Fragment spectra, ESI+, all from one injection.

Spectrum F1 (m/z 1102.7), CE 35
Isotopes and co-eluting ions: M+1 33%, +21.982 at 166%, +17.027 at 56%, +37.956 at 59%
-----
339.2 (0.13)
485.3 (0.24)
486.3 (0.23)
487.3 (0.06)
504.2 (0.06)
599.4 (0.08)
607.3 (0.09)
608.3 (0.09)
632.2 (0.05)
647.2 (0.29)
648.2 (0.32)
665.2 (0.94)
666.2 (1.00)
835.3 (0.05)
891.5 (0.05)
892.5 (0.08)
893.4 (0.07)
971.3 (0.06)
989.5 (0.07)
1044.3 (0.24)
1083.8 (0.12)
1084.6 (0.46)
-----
Best ion formula, uncertain: C60H93N8O11+. The selected precursor is its M+1 isotope peak. RT = 47.4 min

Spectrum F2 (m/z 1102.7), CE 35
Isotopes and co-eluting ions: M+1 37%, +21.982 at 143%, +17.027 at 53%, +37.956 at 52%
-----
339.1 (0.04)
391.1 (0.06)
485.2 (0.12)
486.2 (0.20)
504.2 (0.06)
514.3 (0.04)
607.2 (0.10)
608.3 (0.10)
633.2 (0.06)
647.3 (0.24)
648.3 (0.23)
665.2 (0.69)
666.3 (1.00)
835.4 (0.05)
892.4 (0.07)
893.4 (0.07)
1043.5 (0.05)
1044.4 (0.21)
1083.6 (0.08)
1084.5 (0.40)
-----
Tentatively Aureobasidin A, CCC(C)C1NC(=O)C2CCCN2C(=O)C(Cc2ccccc2)N(C)C(=O)C(Cc2ccccc2)NC(=O)C(C(C)C)N(C)C(=O)C(C(C)CC)OC(=O)C(C(C)(C)O)N(C)C(=O)C(CC(C)C)NC(=O)C(C(C)C)N(C)C1=O or a related isomer (C60H92N8O11, [M+H]+). The selected precursor is its M+1 isotope peak. RT = 47.3 min

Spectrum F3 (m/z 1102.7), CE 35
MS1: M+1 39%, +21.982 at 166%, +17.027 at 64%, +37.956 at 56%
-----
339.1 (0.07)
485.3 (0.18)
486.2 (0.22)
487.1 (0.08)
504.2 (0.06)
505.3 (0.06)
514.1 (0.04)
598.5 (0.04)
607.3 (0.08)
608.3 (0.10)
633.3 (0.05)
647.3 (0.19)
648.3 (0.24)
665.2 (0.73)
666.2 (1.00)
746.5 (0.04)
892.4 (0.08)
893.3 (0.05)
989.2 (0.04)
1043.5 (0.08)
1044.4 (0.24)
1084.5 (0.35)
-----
Tentatively Aureobasidin A, CCC(C)C1NC(=O)C2CCCN2C(=O)C(Cc2ccccc2)N(C)C(=O)C(Cc2ccccc2)NC(=O)C(C(C)C)N(C)C(=O)C(C(C)CC)OC(=O)C(C(C)(C)O)N(C)C(=O)C(CC(C)C)NC(=O)C(C(C)C)N(C)C1=O or a related isomer (C60H92N8O11, [M+H]+). The selected precursor is its M+1 isotope peak. RT = 47.2 min

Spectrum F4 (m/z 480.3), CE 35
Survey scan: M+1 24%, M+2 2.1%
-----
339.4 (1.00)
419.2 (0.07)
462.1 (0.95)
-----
Best ion formula, uncertain: C23H47NO7P+. This scan alone may not settle the call. RT = 44.1 min

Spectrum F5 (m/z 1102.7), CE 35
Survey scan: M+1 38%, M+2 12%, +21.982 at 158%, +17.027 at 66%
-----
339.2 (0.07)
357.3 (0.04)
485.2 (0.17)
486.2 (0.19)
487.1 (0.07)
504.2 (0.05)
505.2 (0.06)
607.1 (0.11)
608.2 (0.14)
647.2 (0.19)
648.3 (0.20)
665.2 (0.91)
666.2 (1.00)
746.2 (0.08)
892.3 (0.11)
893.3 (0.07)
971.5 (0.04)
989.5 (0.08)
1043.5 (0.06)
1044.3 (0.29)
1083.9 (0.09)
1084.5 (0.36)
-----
Tentatively Aureobasidin A, CCC(C)C1NC(=O)C2CCCN2C(=O)C(Cc2ccccc2)N(C)C(=O)C(Cc2ccccc2)NC(=O)C(C(C)C)N(C)C(=O)C(C(C)CC)OC(=O)C(C(C)(C)O)N(C)C(=O)C(CC(C)C)NC(=O)C(C(C)C)N(C)C1=O or a related isomer (C60H92N8O11, [M+H]+). The selected precursor is its M+1 isotope peak. RT = 47.4 min

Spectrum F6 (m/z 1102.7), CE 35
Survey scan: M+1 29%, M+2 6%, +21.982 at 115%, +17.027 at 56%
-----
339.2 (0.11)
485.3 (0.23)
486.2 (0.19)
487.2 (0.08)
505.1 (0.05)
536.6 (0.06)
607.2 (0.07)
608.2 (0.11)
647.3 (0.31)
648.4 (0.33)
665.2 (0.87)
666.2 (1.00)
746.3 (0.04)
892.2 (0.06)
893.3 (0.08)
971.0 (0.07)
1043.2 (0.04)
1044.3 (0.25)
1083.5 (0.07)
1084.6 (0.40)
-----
Tentatively Aureobasidin A, CCC(C)C1NC(=O)C2CCCN2C(=O)C(Cc2ccccc2)N(C)C(=O)C(Cc2ccccc2)NC(=O)C(C(C)C)N(C)C(=O)C(C(C)CC)OC(=O)C(C(C)(C)O)N(C)C(=O)C(CC(C)C)NC(=O)C(C(C)C)N(C)C1=O or a related isomer (C60H92N8O11, [M+H]+). The selected precursor is its M+1 isotope peak. RT = 44.1 min

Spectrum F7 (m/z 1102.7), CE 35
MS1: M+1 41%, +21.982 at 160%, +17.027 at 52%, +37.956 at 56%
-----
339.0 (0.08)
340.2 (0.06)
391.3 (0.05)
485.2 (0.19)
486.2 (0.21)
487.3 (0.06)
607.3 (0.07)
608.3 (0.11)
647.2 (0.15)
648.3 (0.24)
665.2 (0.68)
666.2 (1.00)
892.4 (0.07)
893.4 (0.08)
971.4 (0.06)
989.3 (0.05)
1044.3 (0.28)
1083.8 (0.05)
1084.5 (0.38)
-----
Tentatively Aureobasidin A, CCC(C)C1NC(=O)C2CCCN2C(=O)C(Cc2ccccc2)N(C)C(=O)C(Cc2ccccc2)NC(=O)C(C(C)C)N(C)C(=O)C(C(C)CC)OC(=O)C(C(C)(C)O)N(C)C(=O)C(CC(C)C)NC(=O)C(C(C)C)N(C)C1=O or a related isomer (C60H92N8O11, [M+H]+). The selected precursor is its M+1 isotope peak. RT = 47.6 min

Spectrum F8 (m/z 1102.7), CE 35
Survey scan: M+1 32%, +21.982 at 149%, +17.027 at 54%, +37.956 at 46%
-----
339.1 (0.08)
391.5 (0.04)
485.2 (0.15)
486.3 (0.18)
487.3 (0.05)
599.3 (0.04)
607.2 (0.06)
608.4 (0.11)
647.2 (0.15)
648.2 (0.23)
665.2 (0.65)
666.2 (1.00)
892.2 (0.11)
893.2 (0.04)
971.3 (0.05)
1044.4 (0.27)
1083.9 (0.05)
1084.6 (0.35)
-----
Tentatively Aureobasidin A, CCC(C)C1NC(=O)C2CCCN2C(=O)C(Cc2ccccc2)N(C)C(=O)C(Cc2ccccc2)NC(=O)C(C(C)C)N(C)C(=O)C(C(C)CC)OC(=O)C(C(C)(C)O)N(C)C(=O)C(CC(C)C)NC(=O)C(C(C)C)N(C)C1=O or a related isomer (C60H92N8O11, [M+H]+). The selected precursor is its M+1 isotope peak. RT = 47.5 min

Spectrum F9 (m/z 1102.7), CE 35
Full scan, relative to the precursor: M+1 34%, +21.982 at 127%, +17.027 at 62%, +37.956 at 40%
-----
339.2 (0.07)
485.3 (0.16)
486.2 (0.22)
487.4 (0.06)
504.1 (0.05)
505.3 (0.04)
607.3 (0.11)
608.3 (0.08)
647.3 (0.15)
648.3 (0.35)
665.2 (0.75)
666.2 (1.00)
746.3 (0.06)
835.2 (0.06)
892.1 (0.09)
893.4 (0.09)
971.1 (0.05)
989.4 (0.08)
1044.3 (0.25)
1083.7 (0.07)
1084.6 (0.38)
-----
Best ion formula, uncertain: C56H100N3O18+. This spectrum alone may not be enough to confirm it. RT = 47.2 min

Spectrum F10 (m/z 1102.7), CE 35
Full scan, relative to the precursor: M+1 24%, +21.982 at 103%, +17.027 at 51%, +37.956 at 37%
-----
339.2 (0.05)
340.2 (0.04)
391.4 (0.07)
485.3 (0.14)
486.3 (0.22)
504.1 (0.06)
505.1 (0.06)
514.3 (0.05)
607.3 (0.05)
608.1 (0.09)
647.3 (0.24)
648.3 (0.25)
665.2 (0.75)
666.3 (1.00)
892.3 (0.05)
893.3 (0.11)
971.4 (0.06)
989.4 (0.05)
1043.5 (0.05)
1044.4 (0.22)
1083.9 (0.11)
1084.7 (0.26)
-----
[M+H]+ of C60H92N8O11; probably Aureobasidin A, CCC(C)C1NC(=O)C2CCCN2C(=O)C(Cc2ccccc2)N(C)C(=O)C(Cc2ccccc2)NC(=O)C(C(C)C)N(C)C(=O)C(C(C)CC)OC(=O)C(C(C)(C)O)N(C)C(=O)C(CC(C)C)NC(=O)C(C(C)C)N(C)C1=O or a near isomer. The selected precursor is its M+1 isotope peak. RT = 44.5 min

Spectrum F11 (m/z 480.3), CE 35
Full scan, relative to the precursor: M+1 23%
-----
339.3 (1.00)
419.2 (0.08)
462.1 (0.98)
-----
Best ion formula, uncertain: C23H47NO7P+. This scan alone may not settle the call. RT = 44.1 min

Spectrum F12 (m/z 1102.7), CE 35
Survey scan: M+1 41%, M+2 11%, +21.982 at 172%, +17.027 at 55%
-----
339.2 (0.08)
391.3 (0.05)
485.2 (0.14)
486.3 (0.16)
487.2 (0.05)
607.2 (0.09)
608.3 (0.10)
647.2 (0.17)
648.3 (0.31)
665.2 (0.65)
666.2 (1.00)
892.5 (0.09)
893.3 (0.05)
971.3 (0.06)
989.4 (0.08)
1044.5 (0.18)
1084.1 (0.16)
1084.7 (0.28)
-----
Tentatively Aureobasidin A, CCC(C)C1NC(=O)C2CCCN2C(=O)C(Cc2ccccc2)N(C)C(=O)C(Cc2ccccc2)NC(=O)C(C(C)C)N(C)C(=O)C(C(C)CC)OC(=O)C(C(C)(C)O)N(C)C(=O)C(CC(C)C)NC(=O)C(C(C)C)N(C)C1=O or a related isomer (C60H92N8O11, [M+H]+). The selected precursor is its M+1 isotope peak. RT = 48.5 min

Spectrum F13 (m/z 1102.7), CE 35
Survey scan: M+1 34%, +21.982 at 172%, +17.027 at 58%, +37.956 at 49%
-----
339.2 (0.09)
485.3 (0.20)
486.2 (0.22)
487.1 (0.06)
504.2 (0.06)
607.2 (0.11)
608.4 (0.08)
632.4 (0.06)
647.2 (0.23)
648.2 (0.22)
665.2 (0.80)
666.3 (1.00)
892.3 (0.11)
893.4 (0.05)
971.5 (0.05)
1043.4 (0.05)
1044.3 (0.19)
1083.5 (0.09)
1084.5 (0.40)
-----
Tentatively Aureobasidin A, CCC(C)C1NC(=O)C2CCCN2C(=O)C(Cc2ccccc2)N(C)C(=O)C(Cc2ccccc2)NC(=O)C(C(C)C)N(C)C(=O)C(C(C)CC)OC(=O)C(C(C)(C)O)N(C)C(=O)C(CC(C)C)NC(=O)C(C(C)C)N(C)C1=O or a related isomer (C60H92N8O11, [M+H]+). The selected precursor is its M+1 isotope peak. RT = 47.3 min

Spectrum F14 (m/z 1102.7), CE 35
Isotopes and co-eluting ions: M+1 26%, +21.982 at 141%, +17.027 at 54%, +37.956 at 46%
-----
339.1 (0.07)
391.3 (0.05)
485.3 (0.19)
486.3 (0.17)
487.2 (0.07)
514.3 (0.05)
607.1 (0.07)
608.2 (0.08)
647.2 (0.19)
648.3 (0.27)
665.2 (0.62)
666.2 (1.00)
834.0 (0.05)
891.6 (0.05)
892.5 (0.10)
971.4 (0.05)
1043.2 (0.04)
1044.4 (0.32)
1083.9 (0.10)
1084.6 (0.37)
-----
Best ion formula, uncertain: C60H93N8O11+. The selected precursor is its M+1 isotope peak. RT = 47.5 min

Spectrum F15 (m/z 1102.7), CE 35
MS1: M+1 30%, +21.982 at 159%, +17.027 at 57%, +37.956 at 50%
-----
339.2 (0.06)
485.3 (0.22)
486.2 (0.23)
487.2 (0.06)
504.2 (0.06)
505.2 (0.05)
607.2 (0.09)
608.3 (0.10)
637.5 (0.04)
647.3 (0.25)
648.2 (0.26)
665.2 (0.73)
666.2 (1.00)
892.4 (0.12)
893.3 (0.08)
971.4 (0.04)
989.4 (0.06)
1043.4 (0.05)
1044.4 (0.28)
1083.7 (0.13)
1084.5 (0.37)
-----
Tentatively Aureobasidin A, CCC(C)C1NC(=O)C2CCCN2C(=O)C(Cc2ccccc2)N(C)C(=O)C(Cc2ccccc2)NC(=O)C(C(C)C)N(C)C(=O)C(C(C)CC)OC(=O)C(C(C)(C)O)N(C)C(=O)C(CC(C)C)NC(=O)C(C(C)C)N(C)C1=O or a related isomer (C60H92N8O11, [M+H]+). The selected precursor is its M+1 isotope peak. RT = 47.5 min

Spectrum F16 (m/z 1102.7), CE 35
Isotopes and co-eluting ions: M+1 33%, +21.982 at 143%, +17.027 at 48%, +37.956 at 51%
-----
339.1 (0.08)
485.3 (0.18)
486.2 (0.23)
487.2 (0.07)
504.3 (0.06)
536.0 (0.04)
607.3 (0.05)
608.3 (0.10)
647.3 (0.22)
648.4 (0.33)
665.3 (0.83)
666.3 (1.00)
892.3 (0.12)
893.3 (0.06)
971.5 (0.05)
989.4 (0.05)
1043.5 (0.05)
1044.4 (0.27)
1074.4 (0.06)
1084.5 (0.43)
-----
Tentatively Aureobasidin A, CCC(C)C1NC(=O)C2CCCN2C(=O)C(Cc2ccccc2)N(C)C(=O)C(Cc2ccccc2)NC(=O)C(C(C)C)N(C)C(=O)C(C(C)CC)OC(=O)C(C(C)(C)O)N(C)C(=O)C(CC(C)C)NC(=O)C(C(C)C)N(C)C1=O or a related isomer (C60H92N8O11, [M+H]+). The selected precursor is its M+1 isotope peak. RT = 47.4 min

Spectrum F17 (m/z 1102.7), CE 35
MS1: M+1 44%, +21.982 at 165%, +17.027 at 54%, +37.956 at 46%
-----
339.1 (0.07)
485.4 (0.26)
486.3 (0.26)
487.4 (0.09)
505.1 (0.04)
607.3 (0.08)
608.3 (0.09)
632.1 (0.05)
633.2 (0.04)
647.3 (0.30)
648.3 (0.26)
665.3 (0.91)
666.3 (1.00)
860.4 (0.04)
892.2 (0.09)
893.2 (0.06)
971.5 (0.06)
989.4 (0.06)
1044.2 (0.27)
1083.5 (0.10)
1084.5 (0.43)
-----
Tentatively Aureobasidin A, CCC(C)C1NC(=O)C2CCCN2C(=O)C(Cc2ccccc2)N(C)C(=O)C(Cc2ccccc2)NC(=O)C(C(C)C)N(C)C(=O)C(C(C)CC)OC(=O)C(C(C)(C)O)N(C)C(=O)C(CC(C)C)NC(=O)C(C(C)C)N(C)C1=O or a related isomer (C60H92N8O11, [M+H]+). The selected precursor is its M+1 isotope peak. RT = 47.6 min

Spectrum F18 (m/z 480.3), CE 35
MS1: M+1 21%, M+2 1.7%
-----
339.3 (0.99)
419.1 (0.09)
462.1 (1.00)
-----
Best ion formula, uncertain: C23H47NO7P+. This scan alone may not settle the call. RT = 44.0 min

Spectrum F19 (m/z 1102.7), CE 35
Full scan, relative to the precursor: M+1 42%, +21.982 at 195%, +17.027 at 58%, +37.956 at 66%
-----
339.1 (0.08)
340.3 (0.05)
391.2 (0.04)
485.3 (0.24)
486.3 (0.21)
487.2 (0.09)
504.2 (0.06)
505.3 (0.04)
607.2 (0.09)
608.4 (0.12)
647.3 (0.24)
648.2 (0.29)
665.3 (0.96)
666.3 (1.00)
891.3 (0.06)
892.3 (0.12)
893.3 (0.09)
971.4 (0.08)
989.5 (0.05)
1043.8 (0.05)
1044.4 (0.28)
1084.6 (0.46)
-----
Tentatively Aureobasidin A, CCC(C)C1NC(=O)C2CCCN2C(=O)C(Cc2ccccc2)N(C)C(=O)C(Cc2ccccc2)NC(=O)C(C(C)C)N(C)C(=O)C(C(C)CC)OC(=O)C(C(C)(C)O)N(C)C(=O)C(CC(C)C)NC(=O)C(C(C)C)N(C)C1=O or a related isomer (C60H92N8O11, [M+H]+). The selected precursor is its M+1 isotope peak. RT = 48.5 min

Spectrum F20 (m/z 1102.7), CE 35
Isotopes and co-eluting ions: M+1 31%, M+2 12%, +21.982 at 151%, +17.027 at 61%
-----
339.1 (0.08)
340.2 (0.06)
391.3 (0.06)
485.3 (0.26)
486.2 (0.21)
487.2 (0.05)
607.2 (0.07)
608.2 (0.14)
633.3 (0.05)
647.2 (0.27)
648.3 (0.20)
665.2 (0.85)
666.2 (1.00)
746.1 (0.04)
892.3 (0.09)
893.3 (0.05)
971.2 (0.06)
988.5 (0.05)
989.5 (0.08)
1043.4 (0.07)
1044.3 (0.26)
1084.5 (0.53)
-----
Best ion formula, uncertain: C60H93N8O11+. The selected precursor is its M+1 isotope peak. RT = 47.6 min

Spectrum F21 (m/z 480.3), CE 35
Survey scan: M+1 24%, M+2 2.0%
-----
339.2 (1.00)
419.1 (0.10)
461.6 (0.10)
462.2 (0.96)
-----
Best ion formula, uncertain: C23H47NO7P+. This scan alone may not settle the call. RT = 44.0 min

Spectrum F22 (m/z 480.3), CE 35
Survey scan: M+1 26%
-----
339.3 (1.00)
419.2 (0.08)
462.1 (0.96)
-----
Best ion formula, uncertain: C23H47NO7P+. This scan alone may not settle the call. RT = 44.1 min

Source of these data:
Species named by the depositors: Spinacia oleracea
Acquired on: LTQ-FT (Thermo Fisher Scientific)
Sample metadata: tissue: leaf; cultivar: Nihon; organism: Spinacia oleracea; treatment: no film
Repository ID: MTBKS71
